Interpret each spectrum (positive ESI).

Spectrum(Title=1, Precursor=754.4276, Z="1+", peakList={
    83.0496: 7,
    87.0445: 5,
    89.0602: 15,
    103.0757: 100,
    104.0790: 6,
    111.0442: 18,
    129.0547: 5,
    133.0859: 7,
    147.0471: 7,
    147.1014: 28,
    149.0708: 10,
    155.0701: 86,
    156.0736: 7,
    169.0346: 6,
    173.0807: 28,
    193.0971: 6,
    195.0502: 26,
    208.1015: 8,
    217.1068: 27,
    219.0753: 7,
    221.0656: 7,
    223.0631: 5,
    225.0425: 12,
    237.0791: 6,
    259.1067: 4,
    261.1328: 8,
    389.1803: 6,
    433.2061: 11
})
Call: Low-mass fragments fit 89.0602 C4H9O2+, 87.0445 C4H7O2+. Observed at 6.0 min.

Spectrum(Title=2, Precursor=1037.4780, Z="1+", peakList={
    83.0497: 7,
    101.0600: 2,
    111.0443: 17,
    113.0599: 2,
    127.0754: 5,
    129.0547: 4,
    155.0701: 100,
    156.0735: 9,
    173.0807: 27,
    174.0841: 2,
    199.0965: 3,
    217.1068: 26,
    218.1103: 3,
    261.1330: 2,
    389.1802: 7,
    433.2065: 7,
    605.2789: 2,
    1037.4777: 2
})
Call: Best ion formula, uncertain: C48H77O24+. (p = 0.85). Observed at 6.0 min.
Annotated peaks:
  1037.4777 = precursor
  433.2065 = C20H33O10+
  389.1802 = C18H29O9+
  217.1068 = C10H17O5+
  129.0547 = C6H9O3+
  127.0754 = C7H11O2+
  111.0443 = C6H7O2+
  83.0497 = C5H7O+

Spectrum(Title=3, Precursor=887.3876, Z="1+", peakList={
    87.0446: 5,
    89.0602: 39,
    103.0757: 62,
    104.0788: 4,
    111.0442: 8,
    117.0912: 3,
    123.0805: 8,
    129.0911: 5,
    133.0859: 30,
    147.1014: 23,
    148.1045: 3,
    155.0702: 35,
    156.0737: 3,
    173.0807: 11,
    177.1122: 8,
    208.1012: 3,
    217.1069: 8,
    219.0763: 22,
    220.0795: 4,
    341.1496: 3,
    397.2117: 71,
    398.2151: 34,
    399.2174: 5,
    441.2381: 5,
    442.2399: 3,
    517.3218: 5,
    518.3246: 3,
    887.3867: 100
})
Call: Ion C40H64NaO20+, likely [M+Na]+ of C40H64O20; structure open. Another ion of the same compound would help confirm this. (p = 0.85). Observed at 6.0 min.
Annotated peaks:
  887.3867 = precursor
  517.3218 = C23H49O12+
  217.1069 = C10H17O5+
  177.1122 = C8H17O4+
  147.1014 = C7H15O3+
  129.0911 = C7H13O2+
  123.0805 = C8H11O+
  117.0912 = C6H13O2+
  111.0442 = C6H7O2+
  103.0757 = C5H11O2+
  89.0602 = C4H9O2+
  87.0446 = C4H7O2+

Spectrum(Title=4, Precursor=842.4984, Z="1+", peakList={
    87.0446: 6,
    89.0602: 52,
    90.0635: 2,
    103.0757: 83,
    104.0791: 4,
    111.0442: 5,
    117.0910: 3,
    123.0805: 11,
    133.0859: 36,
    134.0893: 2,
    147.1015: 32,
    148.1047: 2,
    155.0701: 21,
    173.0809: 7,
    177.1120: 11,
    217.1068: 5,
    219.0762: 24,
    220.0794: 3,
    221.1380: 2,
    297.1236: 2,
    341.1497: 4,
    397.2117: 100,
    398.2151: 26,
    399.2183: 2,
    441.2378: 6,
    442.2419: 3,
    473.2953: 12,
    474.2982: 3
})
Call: Low-mass fragments fit 89.0602 C4H9O2+, 87.0446 C4H7O2+. Observed at 6.0 min.

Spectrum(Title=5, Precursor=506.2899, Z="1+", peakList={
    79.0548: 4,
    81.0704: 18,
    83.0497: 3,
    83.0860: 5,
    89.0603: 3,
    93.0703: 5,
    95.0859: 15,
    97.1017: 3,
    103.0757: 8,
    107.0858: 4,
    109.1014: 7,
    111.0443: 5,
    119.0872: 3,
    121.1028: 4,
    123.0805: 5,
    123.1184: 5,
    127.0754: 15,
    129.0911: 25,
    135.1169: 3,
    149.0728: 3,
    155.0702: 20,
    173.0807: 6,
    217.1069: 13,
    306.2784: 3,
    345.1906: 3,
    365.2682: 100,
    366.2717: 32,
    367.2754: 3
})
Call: Low-mass fragments fit 109.1014 C8H13+, 95.0859 C7H11+, 93.0703 C7H9+, 83.0860 C6H11+, 81.0704 C6H9+. Observed at 6.0 min.

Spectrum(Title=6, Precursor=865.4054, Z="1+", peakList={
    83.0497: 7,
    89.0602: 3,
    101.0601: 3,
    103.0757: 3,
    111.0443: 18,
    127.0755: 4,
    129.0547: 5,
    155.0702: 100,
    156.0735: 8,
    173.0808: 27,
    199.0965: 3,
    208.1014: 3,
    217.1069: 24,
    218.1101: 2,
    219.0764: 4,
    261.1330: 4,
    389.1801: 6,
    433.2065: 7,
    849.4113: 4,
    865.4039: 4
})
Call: Ion C40H65O20+, likely [M+H]+ of C40H64O20; structure open. (p = 0.81). Observed at 6.0 min.
Annotated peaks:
  865.4039 = precursor
  433.2065 = C20H33O10+
  389.1801 = C18H29O9+
  217.1069 = C10H17O5+
  129.0547 = C6H9O3+
  127.0755 = C7H11O2+
  111.0443 = C6H7O2+
  83.0497 = C5H7O+
Chance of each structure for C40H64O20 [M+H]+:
  O=C1CCCCC(=O)OCCOCCOC(=O)CCCCC(=O)OCCOCCOC(=O)CCCCC(=O)OCCOCCOC(=O)CCCCC(=O)OCCOCCO1 (in silico): 20%
  none of these: 80%

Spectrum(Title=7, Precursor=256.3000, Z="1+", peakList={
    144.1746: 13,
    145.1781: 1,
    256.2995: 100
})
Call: Ion formula C17H38N+; adduct and structure open. Class: Organonitrogen compounds. (p = 1.00). Observed at 6.1 min.
Annotated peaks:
  256.2995 = precursor
  144.1746 = C9H22N+

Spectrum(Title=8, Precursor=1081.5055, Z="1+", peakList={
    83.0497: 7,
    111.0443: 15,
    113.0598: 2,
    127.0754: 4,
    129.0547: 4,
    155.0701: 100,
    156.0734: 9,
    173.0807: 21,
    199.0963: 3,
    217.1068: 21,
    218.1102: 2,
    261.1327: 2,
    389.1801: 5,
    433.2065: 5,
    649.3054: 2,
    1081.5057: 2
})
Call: Best ion formula, uncertain: C50H81O25+. (p = 0.56). Observed at 6.1 min.
Annotated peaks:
  1081.5057 = precursor
  433.2065 = C20H33O10+
  389.1801 = C18H29O9+
  217.1068 = C10H17O5+
  129.0547 = C6H9O3+
  127.0754 = C7H11O2+
  111.0443 = C6H7O2+
  83.0497 = C5H7O+

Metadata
Organism or sample type: Homo sapiens
MS platform: Q Exactive
Preparation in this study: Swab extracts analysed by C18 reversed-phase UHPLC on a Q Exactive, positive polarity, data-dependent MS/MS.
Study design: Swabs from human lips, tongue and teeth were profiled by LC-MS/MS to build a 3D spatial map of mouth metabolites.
Material: mouth swab
Method: C18 RP-UHPLC, Q Exactive, positive mode
Title: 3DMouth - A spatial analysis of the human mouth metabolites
Keywords: Human, Swab, Mouth, Teeth
